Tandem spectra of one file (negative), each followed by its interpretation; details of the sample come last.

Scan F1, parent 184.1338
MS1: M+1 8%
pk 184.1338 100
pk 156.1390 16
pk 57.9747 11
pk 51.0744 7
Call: Best ion formula, uncertain: C10H18NO2-. RT = 0.5 min CE 57.

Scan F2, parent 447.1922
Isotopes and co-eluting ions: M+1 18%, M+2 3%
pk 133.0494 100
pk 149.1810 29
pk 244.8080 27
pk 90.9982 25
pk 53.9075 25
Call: Ranked ion formulas (unconfirmed): C24H29F2N2O2S-, score 0.28. RT = 1.8 min CE 57.

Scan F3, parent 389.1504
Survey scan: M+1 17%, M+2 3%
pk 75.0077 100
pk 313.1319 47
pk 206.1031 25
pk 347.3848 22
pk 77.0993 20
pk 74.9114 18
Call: Ranked ion formulas (unconfirmed): C23H21N2O4-, score 0.17. RT = 1.8 min CE 57.

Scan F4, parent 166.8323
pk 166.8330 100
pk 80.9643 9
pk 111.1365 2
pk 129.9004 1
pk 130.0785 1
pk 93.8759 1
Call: Likely inorganic or metal-containing ion. RT = 2.3 min CE 57.

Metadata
Acquired on: Thermo Q Exactive HF hybrid Orbitrap
Run details: medium: Brain Heart Infusion; treatment: Ranitidinehydrochloride; dose: 20 µM; run type: medium control; material: bacterial growth medium; sample source: bacterial growth media
Dataset: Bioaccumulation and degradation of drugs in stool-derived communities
